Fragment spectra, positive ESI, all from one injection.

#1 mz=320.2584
96.081 <3> <C6H10N+> / 98.097 <7> <C6H12N+> / 112.112 <1> / 114.092 <6> <C6H12NO+> / 115.100 <4> / 138.128 <4> <C9H16N+> / 156.138 <61> <C9H18NO+> / 180.175 <1> / 205.159 <1> / 257.153 <1> / 285.147 <1> / 302.284 <7> / 303.160 <3> / 320.259 <100> <C20H34NO2+ (precursor)>
Result: Ion C20H34NO2+, likely [M+H]+ of C20H33NO2; structure open. Class: Benzene and substituted derivatives. Confidence 0.86. tR 507 s.

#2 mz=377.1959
107.086 <30> <C8H11+> / 119.086 <39> <C9H11+> / 121.102 <28> <C9H13+> / 157.101 <32> <C12H13+> / 238.216 <60> / 239.143 <30> <C17H19O+> / 243.138 <30> / 257.154 <30> <C17H21O2+> / 271.170 <31> <C18H23O2+> / 281.154 <27> <C19H21O2+> / 285.149 <37> <C18H21O3+> / 299.164 <72> <C19H23O3+> / 317.175 <32> <C19H25O4+> / 327.158 <45> / 341.176 <27> <C21H25O4+> / 345.171 <50> <C20H25O5+> / 359.186 <64> <C21H27O5+> / 377.196 <100> <C21H29O6+ (precursor)>
Result: Ion C21H29O6+, likely [M+H]+ of C21H28O6; structure open. Confidence 0.83. tR 502 s.
Candidates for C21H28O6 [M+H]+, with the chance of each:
  picrasin B, COC1=C(C)C2CC(=O)OC3CC4C(C)CC(O)C(=O)C4(C)C(C1=O)C32C 0.12
  12alpha-Hydroxy-13,18-dehydroparain, C=C1C(O)C(O)C2C3(C)C(=O)C(OC)=CC(C)C3CC3OC(=O)CC1C32C 0.04
  something else 0.84

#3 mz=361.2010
81.070 <16> <C6H9+> / 95.086 <17> <C7H11+> / 119.086 <20> <C9H11+> / 121.101 <17> <C9H13+> / 157.101 <19> <C12H13+> / 197.133 <16> <C15H17+> / 241.159 <18> <C17H21O+> / 255.174 <17> <C18H23O+> / 269.153 <27> <C18H21O2+> / 283.169 <39> <C19H23O2+> / 289.272 <88> / 301.180 <23> <C19H25O3+> / 311.164 <21> / 315.196 <17> <C20H27O3+> / 325.248 <100> / 329.175 <46> <C20H25O4+> / 343.190 <31> / 361.201 <57> <C21H29O5+ (precursor)>
Result: The ion is C21H29O5+. Confidence 0.99. tR 571 s.

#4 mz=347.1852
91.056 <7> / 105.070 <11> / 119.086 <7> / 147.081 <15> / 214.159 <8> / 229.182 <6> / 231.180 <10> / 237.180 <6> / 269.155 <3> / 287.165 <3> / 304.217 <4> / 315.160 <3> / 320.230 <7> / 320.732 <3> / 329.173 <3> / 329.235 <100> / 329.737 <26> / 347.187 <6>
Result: The ion is C20H27O5+. A better scan would help confirm this. Some main peaks are unassigned, so the spectrum may be mixed. tR 534 s.

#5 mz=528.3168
81.070 <29> <C6H9+> / 91.055 <35> <C7H7+> / 93.070 <35> <C7H9+> / 95.086 <30> <C7H11+> / 105.070 <41> <C8H9+> / 107.086 <28> <C8H11+> / 119.086 <45> <C9H11+> / 121.101 <30> <C9H13+> / 131.086 <48> <C10H11+> / 133.101 <44> / 145.101 <48> <C11H13+> / 159.117 <40> <C12H15+> / 173.132 <47> <C13H17+> / 213.164 <26> <C16H21+> / 215.179 <100> <C16H23+> / 229.195 <35> <C17H25+> / 239.179 <45> <C18H23+> / 257.190 <42>
Result: Best ion formula, uncertain: C27H46NO9+. Confidence 0.60. tR 580 s.

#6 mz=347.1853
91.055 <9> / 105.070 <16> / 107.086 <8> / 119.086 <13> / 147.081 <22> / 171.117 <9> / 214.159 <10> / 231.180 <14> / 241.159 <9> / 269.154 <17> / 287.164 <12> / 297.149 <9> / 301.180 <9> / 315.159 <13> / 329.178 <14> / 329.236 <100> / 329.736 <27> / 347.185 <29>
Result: The ion is C20H27O5+. tR 543 s.

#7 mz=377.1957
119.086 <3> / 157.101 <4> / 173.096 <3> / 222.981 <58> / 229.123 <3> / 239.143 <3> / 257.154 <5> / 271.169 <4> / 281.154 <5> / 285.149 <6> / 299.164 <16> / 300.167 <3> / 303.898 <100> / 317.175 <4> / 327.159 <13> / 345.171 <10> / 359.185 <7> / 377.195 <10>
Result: Ion C21H29O6+, likely [M+H]+ of C21H28O6; structure open. Some main peaks are unassigned, so the spectrum may be mixed. tR 537 s.

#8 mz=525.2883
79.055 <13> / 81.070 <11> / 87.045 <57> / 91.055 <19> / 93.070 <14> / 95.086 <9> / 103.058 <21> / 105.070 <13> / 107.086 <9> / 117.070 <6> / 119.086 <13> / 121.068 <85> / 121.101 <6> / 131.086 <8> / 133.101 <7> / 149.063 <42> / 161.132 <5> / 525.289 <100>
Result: Candidate ion formulas, none certain: C28H45O7S+ (100% of fragment height). If right, neutral C28H44O7S, [M+H]+. Under C28H45O7S+: fragments: 161.132 C12H17+, 149.063 C6H13O2S+, 131.086 C10H11+, 121.101 C9H13+, 121.068 C5H13OS+, 119.086 C9H11+, 117.070 C9H9+, 107.086 C8H11+, 105.070 C8H9+, 103.058 C5H11S+, 95.086 C7H11+, 93.070 C7H9+, 91.055 C7H7+, 87.045 C4H7O2+, 81.070 C6H9+, 79.055 C6H7+. tR 569 s.

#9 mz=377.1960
107.086 <24> <C8H11+> / 119.086 <23> <C9H11+> / 121.101 <24> <C9H13+> / 171.117 <29> <C13H15+> / 173.096 <23> <C12H13O+> / 239.143 <26> / 257.153 <29> / 267.138 <24> <C18H19O2+> / 271.170 <31> <C18H23O2+> / 281.154 <28> <C19H21O2+> / 285.149 <35> <C18H21O3+> / 299.164 <100> / 303.159 <23> <C18H23O4+> / 317.175 <28> <C19H25O4+> / 327.159 <75> / 345.171 <58> <C20H25O5+> / 359.186 <39> <C21H27O5+> / 377.195 <71> <C21H29O6+ (precursor)>
Result: Ion C21H29O6+, likely [M+H]+ of C21H28O6; structure open. Class: Prenol lipids. Confidence 0.88. tR 520 s.

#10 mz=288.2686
81.071 <1> / 85.102 <1> / 88.076 <5> / 93.070 <1> / 95.086 <2> / 98.097 <7> <C6H12N+> / 106.087 <12> / 107.086 <2> / 112.112 <1> / 119.086 <1> / 121.101 <1> / 124.112 <4> <C8H14N+> / 135.117 <1> / 138.128 <42> <C9H16N+> / 178.159 <3> <C12H20N+> / 239.165 <1> / 288.268 <100> <C20H34N+ (precursor)>
Result: Best ion formula, uncertain: C20H34N+. Confidence 0.78. tR 539 s.
Candidates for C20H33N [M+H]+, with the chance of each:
  CC(C)C1=CC2=CCC3C(C)(CN)CCCC3(C)C2CC1 0.04
  CC1C=C2N(C)CCCC2(C)C2CCC3(C)CCCC3C12 0.04
  C=C(C1CC1)N(CCC)CC1CC1(C)C1CC=C(C)CC1 0.04
  something else 0.88

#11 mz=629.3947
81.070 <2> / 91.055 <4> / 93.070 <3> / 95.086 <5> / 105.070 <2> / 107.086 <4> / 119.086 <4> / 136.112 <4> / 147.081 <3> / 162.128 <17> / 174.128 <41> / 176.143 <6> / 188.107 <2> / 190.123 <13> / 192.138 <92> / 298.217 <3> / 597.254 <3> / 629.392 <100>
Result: Low-mass fragments fit 174.128 C12H16N+, 162.128 C11H16N+, 95.086 C7H11+. Candidate ion formulas, none certain: C39H53N2O5+ (90% of fragment height). tR 507 s.

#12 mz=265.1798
95.086 <19> <C7H11+> / 107.086 <21> <C8H11+> / 129.091 <36> <C7H13O2+> / 135.080 <66> <C9H11O+> / 145.101 <37> <C11H13+> / 149.096 <36> <C10H13O+> / 159.117 <41> <C12H15+> / 173.133 <27> <C13H17+> / 187.148 <24> <C14H19+> / 189.127 <32> <C13H17O+> / 191.107 <30> <C12H15O2+> / 191.143 <27> <C13H19O+> / 201.164 <27> <C15H21+> / 205.122 <28> <C13H17O2+> / 215.143 <22> <C15H19O+> / 233.154 <22> <C15H21O2+> / 247.169 <100> / 265.181 <37> <C16H25O3+ (precursor)>
Result: The ion is C16H25O3+. Confidence 1.00. tR 569 s.

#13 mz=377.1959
95.086 <41> <C7H11+> / 107.086 <28> <C8H11+> / 119.086 <33> <C9H11+> / 133.101 <29> / 157.102 <30> <C12H13+> / 173.096 <68> <C12H13O+> / 238.217 <52> / 239.143 <38> <C17H19O+> / 271.169 <29> <C18H23O2+> / 274.194 <39> <C18H26O2+•> / 281.154 <36> <C19H21O2+> / 285.149 <40> <C18H21O3+> / 299.165 <56> <C19H23O3+> / 317.176 <32> <C19H25O4+> / 327.158 <45> / 345.170 <44> <C20H25O5+> / 359.185 <44> <C21H27O5+> / 377.196 <100> <C21H29O6+ (precursor)>
Result: Ion C21H29O6+, likely [M+H]+ of C21H28O6; structure open. Class: Prenol lipids. Confidence 0.84. tR 510 s.

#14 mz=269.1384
93.070 <20> <C7H9+> / 105.070 <19> <C8H9+> / 107.086 <26> <C8H11+> / 115.039 <69> <C5H7O3+> / 117.070 <15> <C9H9+> / 121.102 <20> <C9H13+> / 131.086 <46> <C10H11+> / 133.102 <20> / 149.096 <43> <C10H13O+> / 151.112 <17> <C10H15O+> / 159.117 <36> <C12H15+> / 177.091 <26> <C11H13O2+> / 177.127 <18> <C12H17O+> / 209.097 <21> / 209.118 <93> <C12H17O3+> / 233.155 <14> / 237.148 <19> / 241.143 <100>
Result: The ion is C14H21O5+. Confidence 0.99. tR 531 s.

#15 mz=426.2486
81.070 <43> <C6H9+> / 95.086 <45> <C7H11+> / 107.086 <45> <C8H11+> / 187.112 <51> <C13H15O+> / 271.167 <38> / 281.154 <39> <C19H21O2+> / 285.243 <96> <C17H33O3+> / 299.165 <88> <C19H23O3+> / 303.159 <55> / 317.175 <65> <C19H25O4+> / 327.160 <38> <C20H23O4+> / 331.191 <61> <C20H27O4+> / 345.170 <78> <C20H25O5+> / 359.186 <73> <C21H27O5+> / 377.151 <42> / 377.199 <100> / 391.214 <51> <C22H31O6+> / 409.229 <46>
Result: Ion C22H36NO7+, likely [M+NH4]+ of C22H32O7; structure open. Confidence 0.98. tR 569 s.

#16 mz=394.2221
95.086 <19> <C7H11+> / 107.086 <23> <C8H11+> / 157.101 <22> <C12H13+> / 239.143 <21> / 257.154 <25> <C17H21O2+> / 271.170 <30> <C18H23O2+> / 281.153 <32> / 285.149 <30> <C18H21O3+> / 299.164 <95> <C19H23O3+> / 303.159 <26> <C18H23O4+> / 313.180 <23> <C20H25O3+> / 317.175 <41> <C19H25O4+> / 327.159 <85> <C20H23O4+> / 331.191 <40> <C20H27O4+> / 341.175 <21> <C21H25O4+> / 345.169 <100> / 359.185 <80> / 377.197 <96> <C21H29O6+>
Result: Ion C21H32NO6+, likely [M+NH4]+ of C21H28O6; structure open. Confidence 0.97. tR 538 s.

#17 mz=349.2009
95.086 <38> <C7H11+> / 107.086 <60> <C8H11+> / 119.086 <54> <C9H11+> / 145.101 <45> <C11H13+> / 157.101 <40> <C12H13+> / 201.127 <39> <C14H17O+> / 229.122 <38> / 229.158 <38> / 243.137 <42> / 257.153 <42> / 271.169 <66> / 289.148 <46> / 289.176 <46> / 299.164 <49> / 317.144 <51> / 317.177 <58> <C19H25O4+> / 331.189 <71> / 349.201 <100> <C20H29O5+ (precursor)>
Result: Ion C20H29O5+, likely [M+H]+ of C20H28O5; structure open. A better scan would help confirm this. Confidence 0.84. tR 559 s.

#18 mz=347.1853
105.070 <29> <C8H9+> / 107.086 <26> <C8H11+> / 119.086 <25> <C9H11+> / 147.081 <26> <C10H11O+> / 157.101 <23> <C12H13+> / 171.117 <19> <C13H15+> / 213.127 <21> / 227.143 <22> <C16H19O+> / 241.158 <20> / 269.154 <39> <C18H21O2+> / 287.165 <28> <C18H23O3+> / 297.149 <20> <C19H21O3+> / 301.180 <22> <C19H25O3+> / 315.160 <54> <C19H23O4+> / 329.175 <31> <C20H25O4+> / 329.236 <100> / 329.736 <33> / 347.185 <65> <C20H27O5+ (precursor)>
Result: The ion is C20H27O5+. Confidence 1.00. tR 551 s.

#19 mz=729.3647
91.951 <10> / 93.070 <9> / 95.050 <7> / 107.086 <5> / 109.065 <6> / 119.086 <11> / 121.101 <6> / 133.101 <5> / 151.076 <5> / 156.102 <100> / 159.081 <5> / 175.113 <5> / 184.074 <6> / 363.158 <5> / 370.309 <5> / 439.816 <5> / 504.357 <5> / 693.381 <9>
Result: Low-mass fragments fit 151.076 C9H11O2+, 121.101 C9H13+, 119.086 C9H11+, 109.065 C7H9O+, 107.086 C8H11+, 95.050 C6H7O+, 93.070 C7H9+. tR 566 s.

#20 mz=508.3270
86.097 <5> <C5H12N+> / 104.107 <100> <C5H14NO+> / 132.102 <23> <C6H14NO2+> / 178.107 <5> <C7H16NO4+> / 508.327 <44> <C28H46NO7+ (precursor)>
Result: Likely CCC=CCC=CCC=CCC=CCC=CCC(=O)OCC(O)COC(OCC[N+](C)(C)C)C(=O)[O-] or a close isomer (C28H45NO7, [M+H]+). Confidence 0.71. tR 567 s.
Candidates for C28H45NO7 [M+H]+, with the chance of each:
  CCC=CCC=CCC=CCC=CCC=CCC(=O)OCC(O)COC(OCC[N+](C)(C)C)C(=O)[O-] 0.71
  something else 0.29

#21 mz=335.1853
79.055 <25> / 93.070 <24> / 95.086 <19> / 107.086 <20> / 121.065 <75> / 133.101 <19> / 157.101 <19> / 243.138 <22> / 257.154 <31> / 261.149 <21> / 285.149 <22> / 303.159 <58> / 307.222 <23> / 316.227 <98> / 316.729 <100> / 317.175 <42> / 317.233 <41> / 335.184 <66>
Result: Losses from the precursor: H2O to 317.175, CH4O to 303.159. Low-mass fragments fit 157.101 C12H13+, 121.065 C8H9O+, 107.086 C8H11+, 95.086 C7H11+, 93.070 C7H9+, 79.055 C6H7+. tR 507 s.

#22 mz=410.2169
107.086 <32> <C8H11+> / 119.086 <30> <C9H11+> / 255.138 <39> / 269.154 <29> <C18H21O2+> / 273.149 <26> <C17H21O3+> / 283.133 <27> <C18H19O3+> / 297.149 <30> <C19H21O3+> / 301.143 <33> / 315.159 <56> <C19H23O4+> / 315.195 <26> / 329.174 <29> / 333.169 <64> <C19H25O5+> / 343.154 <52> <C20H23O5+> / 347.184 <31> / 361.164 <100> / 375.178 <54> / 375.223 <33> / 393.190 <76>
Result: Ion C21H32NO7+, likely [M+NH4]+ of C21H28O7; structure open. Confidence 0.97. tR 539 s.

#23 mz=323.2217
93.070 <43> <C7H9+> / 95.086 <52> <C7H11+> / 119.086 <55> <C9H11+> / 121.101 <61> <C9H13+> / 131.086 <43> <C10H11+> / 133.101 <84> / 145.101 <44> <C11H13+> / 147.117 <65> <C11H15+> / 155.107 <81> <C9H15O2+> / 171.117 <44> <C13H15+> / 213.164 <57> <C16H21+> / 231.139 <43> / 231.174 <55> <C16H23O+> / 245.154 <47> <C16H21O2+> / 288.197 <74> / 295.204 <100> / 295.706 <60> / 314.192 <47>
Result: Best ion formula, uncertain: C19H31O4+. Confidence 0.62. tR 551 s.

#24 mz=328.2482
81.071 <6> <C6H9+> / 95.086 <11> <C7H11+> / 123.080 <6> <C8H11O+> / 140.107 <31> <C8H14NO+> / 141.091 <6> <C8H13O2+> / 149.096 <10> <C10H13O+> / 155.107 <10> <C9H15O2+> / 158.118 <100> <C8H16NO2+> / 176.128 <48> <C8H18NO3+> / 196.170 <9> <C12H22NO+> / 229.159 <15> <C16H21O+> / 247.169 <12> / 257.154 <7> / 275.164 <27> / 293.175 <20> / 310.238 <11> <C18H32NO3+> / 311.185 <13> / 328.249 <31> <C18H34NO4+ (precursor)>
Result: Likely CC(C)CC1NC(=O)CCCCCCCC(C)OC(=O)CC1O or a close isomer (C18H33NO4, [M+H]+). Confidence 0.74. tR 541 s.

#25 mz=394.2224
107.086 <27> <C8H11+> / 112.112 <32> / 119.086 <27> <C9H11+> / 219.137 <33> / 239.144 <28> / 243.138 <27> / 257.154 <35> <C17H21O2+> / 271.170 <43> <C18H23O2+> / 281.154 <32> <C19H21O2+> / 285.149 <53> <C18H21O3+> / 299.164 <73> <C19H23O3+> / 303.159 <26> <C18H23O4+> / 317.174 <59> / 327.159 <57> <C20H23O4+> / 331.191 <44> <C20H27O4+> / 345.169 <100> / 359.185 <72> <C21H27O5+> / 377.196 <87> <C21H29O6+>
Result: The ion is C21H32NO6+. Confidence 1.00. tR 562 s.

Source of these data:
Source given for the study: environmental samples
Mass spectrometer: Q Exactive
Preparation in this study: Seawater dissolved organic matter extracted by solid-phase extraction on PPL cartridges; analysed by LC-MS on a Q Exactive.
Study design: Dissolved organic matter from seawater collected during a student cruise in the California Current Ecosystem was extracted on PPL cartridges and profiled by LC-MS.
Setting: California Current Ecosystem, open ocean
Material: seawater dissolved organic matter
Extract: solid-phase extraction, PPL cartridge
Project: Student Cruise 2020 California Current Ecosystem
Keywords: DOM, Ocean, CCE
